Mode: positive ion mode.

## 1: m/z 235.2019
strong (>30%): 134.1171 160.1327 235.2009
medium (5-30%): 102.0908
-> [M+H]+ of C11H26N2O3; best candidate, uncertain: 1-[2-[bis(2-hydroxypropyl)amino]ethylamino]propan-2-ol, CC(O)CNCCN(CC(C)O)CC(C)O. (p = 0.59). Observed at 0.6 min.
Peak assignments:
  235.2009 C11H27N2O3+ (precursor)
  160.1327 C8H18NO2+
  134.1171 C6H16NO2+
  102.0908 C5H12NO+
Possible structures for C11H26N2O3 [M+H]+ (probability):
  1-[2-[bis(2-hydroxypropyl)amino]ethylamino]propan-2-ol, CC(O)CNCCN(CC(C)O)CC(C)O (0.59)
  none of these (0.41)

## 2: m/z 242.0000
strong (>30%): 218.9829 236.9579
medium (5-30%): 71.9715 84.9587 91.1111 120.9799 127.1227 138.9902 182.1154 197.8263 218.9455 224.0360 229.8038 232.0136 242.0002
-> Likely inorganic or metal-containing ion. (p = 0.80). Observed at 0.8 min.

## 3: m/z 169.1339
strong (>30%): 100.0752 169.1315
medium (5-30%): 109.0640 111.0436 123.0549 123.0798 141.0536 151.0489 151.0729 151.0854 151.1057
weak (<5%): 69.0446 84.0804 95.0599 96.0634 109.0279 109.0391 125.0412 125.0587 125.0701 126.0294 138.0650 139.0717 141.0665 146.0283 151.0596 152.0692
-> Best ion formula, uncertain: C9H17N2O+. (p = 0.59). Observed at 0.8 min.
Peak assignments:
  169.1315 C9H17N2O+ (precursor)
  125.0701 C6H9N2O+
  123.0798 C8H11O+
  109.0640 C7H9O+
  100.0752 C5H10NO+
  95.0599 C5H7N2+
  84.0804 C5H10N+

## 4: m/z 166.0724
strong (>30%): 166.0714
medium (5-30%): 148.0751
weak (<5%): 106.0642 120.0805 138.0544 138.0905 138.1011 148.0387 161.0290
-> Small ions: 138.0544 C7H8NO2+, 120.0805 C8H10N+, 106.0642 C7H8N+. Observed at 0.8 min.

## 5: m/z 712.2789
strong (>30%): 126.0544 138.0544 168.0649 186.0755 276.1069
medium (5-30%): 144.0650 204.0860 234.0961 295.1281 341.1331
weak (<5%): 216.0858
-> Small ions: 168.0649 C8H10NO3+, 144.0650 C6H10NO3+, 138.0544 C7H8NO2+, 126.0544 C6H8NO2+. Observed at 1.3 min.

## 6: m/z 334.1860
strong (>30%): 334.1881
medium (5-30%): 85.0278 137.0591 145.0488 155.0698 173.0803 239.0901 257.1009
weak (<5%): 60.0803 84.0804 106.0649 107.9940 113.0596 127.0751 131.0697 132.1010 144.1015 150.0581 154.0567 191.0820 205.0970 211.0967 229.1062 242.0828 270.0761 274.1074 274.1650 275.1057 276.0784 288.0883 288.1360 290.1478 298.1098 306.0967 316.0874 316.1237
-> Small ions: 173.0803 C8H13O4+, 155.0698 C8H11O3+, 145.0488 C6H9O4+, 144.1015 C7H14NO2+, 131.0697 C6H11O3+, 127.0751 C7H11O2+, 113.0596 C6H9O2+, 106.0649 C7H8N+, 85.0278 C4H5O2+, 84.0804 C5H10N+, 60.0803 C3H10N+. Often a marker: 85.0278 (the acylcarnitine marker); isomers are possible. Observed at 1.9 min.

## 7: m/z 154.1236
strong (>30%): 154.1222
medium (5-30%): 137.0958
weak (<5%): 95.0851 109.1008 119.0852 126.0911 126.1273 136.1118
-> [M+H-H2O]+ of C9H17NO2, probably gabapentin, NCC1(CC(=O)O)CCCCC1. (p = 0.87). Observed at 2.5 min.
Peak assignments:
  154.1222 C9H16NO+ (precursor)
  137.0958 C9H13O+
  136.1118 C9H14N+
  126.1273 C8H16N+
  126.0911 C7H12NO+
  119.0852 C9H11+
  109.1008 C8H13+
Possible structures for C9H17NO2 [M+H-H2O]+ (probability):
  gabapentin, NCC1(CC(=O)O)CCCCC1 (0.87)
  none of these (0.13)

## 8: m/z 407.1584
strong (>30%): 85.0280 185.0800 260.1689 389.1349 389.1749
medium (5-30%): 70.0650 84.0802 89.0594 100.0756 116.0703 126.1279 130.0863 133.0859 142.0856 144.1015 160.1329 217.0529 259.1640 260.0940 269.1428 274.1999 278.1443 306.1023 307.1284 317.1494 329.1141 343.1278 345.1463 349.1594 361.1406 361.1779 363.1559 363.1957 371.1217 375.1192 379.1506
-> Small ions: 160.1329 C8H18NO2+, 144.1015 C7H14NO2+, 142.0856 C7H12NO2+, 116.0703 C5H10NO2+, 100.0756 C5H10NO+, 89.0594 C4H9O2+, 85.0280 C4H5O2+, 84.0802 C5H10N+, 70.0650 C4H8N+. Often a marker: 89.0594 (polyethylene glycol unit); isomers are possible. Observed at 2.6 min.

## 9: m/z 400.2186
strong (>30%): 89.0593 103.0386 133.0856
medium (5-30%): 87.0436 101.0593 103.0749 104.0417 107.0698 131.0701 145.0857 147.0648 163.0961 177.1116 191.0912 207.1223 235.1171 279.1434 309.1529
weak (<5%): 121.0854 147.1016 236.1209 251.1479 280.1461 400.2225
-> Best ion formula, uncertain: C16H34NO10+. (p = 0.68). Observed at 3.0 min.
Peak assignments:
  309.1529 C13H25O8+
  279.1434 C12H23O7+
  235.1171 C10H19O6+
  207.1223 C9H19O5+
  191.0912 C8H15O5+
  177.1116 C8H17O4+
  163.0961 C7H15O4+
  147.1016 C7H15O3+
  147.0648 C6H11O4+
  145.0857 C7H13O3+
  131.0701 C6H11O3+
  121.0854 C5H13O3+
  107.0698 C4H11O3+
  103.0749 C5H11O2+
  103.0386 C4H7O3+
  101.0593 C5H9O2+
  89.0593 C4H9O2+
  87.0436 C4H7O2+

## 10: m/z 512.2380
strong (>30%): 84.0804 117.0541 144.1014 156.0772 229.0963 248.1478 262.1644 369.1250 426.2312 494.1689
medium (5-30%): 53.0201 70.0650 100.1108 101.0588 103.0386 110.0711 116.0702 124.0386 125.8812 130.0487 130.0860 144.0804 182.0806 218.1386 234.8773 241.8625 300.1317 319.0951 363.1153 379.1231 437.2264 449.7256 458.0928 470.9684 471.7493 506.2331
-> Small ions: 144.1014 C7H14NO2+, 144.0804 C10H10N+, 130.0860 C6H12NO2+, 124.0386 C6H6NO2+, 117.0541 C5H9O3+, 116.0702 C5H10NO2+, 110.0711 C5H8N3+, 103.0386 C4H7O3+, 101.0588 C5H9O2+, 84.0804 C5H10N+, 70.0650 C4H8N+. Often a marker: 110.0711 (histidine immonium), 84.0804 (lysine or pipecolate immonium), 70.0650 (proline immonium); isomers are possible. Observed at 3.1 min.

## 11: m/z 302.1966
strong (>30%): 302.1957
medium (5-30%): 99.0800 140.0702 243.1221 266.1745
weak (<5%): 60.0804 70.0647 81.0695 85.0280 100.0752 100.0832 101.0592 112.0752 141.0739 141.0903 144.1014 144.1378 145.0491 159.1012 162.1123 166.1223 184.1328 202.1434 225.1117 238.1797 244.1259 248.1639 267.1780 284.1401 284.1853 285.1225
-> A weak lead: CAR 8:1;O, C15H27NO5, [M+H]+. (p = 0.50). Observed at 3.5 min.
Peak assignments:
  302.1957 C15H28NO5+ (precursor)
  284.1853 C15H26NO4+
  266.1745 C15H24NO3+
  248.1639 C15H22NO2+
  243.1221 C12H19O5+
  238.1797 C14H24NO2+
  225.1117 C12H17O4+
  202.1434 C10H20NO3+
  184.1328 C10H18NO2+
  159.1012 C8H15O3+
  145.0491 C6H9O4+
  144.1014 C7H14NO2+
  141.0903 C8H13O2+
  140.0702 C7H10NO2+
  112.0752 C6H10NO+
  101.0592 C5H9O2+
  99.0800 C6H11O+
  85.0280 C4H5O2+
  81.0695 C6H9+
  60.0804 C3H10N+

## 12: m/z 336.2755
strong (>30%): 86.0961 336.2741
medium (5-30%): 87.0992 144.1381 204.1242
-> Candidate ion formulas, none certain: C17H38NO5+ (54% of fragment height). Small ions: 144.1381 C8H18NO+, 86.0961 C5H12N+. Often a marker: 86.0961 (leucine or isoleucine immonium); isomers are possible. Observed at 4.0 min.

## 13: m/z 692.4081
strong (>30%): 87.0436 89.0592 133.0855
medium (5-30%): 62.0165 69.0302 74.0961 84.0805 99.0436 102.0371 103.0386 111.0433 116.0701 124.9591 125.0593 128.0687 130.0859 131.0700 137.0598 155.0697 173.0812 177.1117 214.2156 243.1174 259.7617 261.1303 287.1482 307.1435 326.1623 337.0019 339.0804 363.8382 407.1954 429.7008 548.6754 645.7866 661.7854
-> Likely formula C30H58O16 ([M+NH4]+, ion C30H62NO16+). (p = 0.90). Observed at 4.3 min.
Peak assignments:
  287.1482 C14H23O6+
  214.2156 C13H28NO+
  177.1117 C8H17O4+
  155.0697 C8H11O3+
  137.0598 C8H9O2+
  131.0700 C6H11O3+
  125.0593 C7H9O2+
  111.0433 C6H7O2+
  103.0386 C4H7O3+
  99.0436 C5H7O2+
  89.0592 C4H9O2+
  87.0436 C4H7O2+

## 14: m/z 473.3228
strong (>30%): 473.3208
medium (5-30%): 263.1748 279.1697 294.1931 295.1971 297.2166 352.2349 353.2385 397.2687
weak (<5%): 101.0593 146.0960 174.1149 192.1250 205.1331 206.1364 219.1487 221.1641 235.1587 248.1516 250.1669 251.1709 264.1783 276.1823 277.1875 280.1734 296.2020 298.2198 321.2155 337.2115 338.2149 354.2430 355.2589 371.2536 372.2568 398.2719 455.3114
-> Candidate ion formulas, none certain: C24H45N2O7+ (65% of fragment height). If right, neutral C24H44N2O7, [M+H]+. Assuming C24H45N2O7+: fragment formulas: 397.2687 C21H37N2O5+, 371.2536 C19H35N2O5+, 338.2149 C15H32NO7+, 297.2166 C16H29N2O3+, 221.1641 C13H21N2O+, 205.1331 C12H17N2O+, 146.0960 C10H12N+. Observed at 4.5 min.

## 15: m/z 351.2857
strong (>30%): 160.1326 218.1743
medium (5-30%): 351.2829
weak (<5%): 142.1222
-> [M+H]+ of C17H38N2O5; a weak lead is CC(O)COC(C)CN(CCN(CC(C)O)CC(C)O)CC(C)O or something close to it. (p = 0.52). Observed at 4.6 min.
Peak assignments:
  351.2829 C17H39N2O5+ (precursor)
  218.1743 C11H24NO3+
  160.1326 C8H18NO2+
Possible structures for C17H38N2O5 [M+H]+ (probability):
  CC(O)COC(C)CN(CCN(CC(C)O)CC(C)O)CC(C)O (0.37)
  none of these (0.63)

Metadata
Source given for the study: environmental samples
Mass spectrometer: LTQ Orbitrap Elite
Study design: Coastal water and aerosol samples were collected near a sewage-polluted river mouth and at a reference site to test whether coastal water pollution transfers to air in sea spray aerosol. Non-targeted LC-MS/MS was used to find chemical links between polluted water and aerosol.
Material: seawater or river water, PPL solid-phase extract
Study: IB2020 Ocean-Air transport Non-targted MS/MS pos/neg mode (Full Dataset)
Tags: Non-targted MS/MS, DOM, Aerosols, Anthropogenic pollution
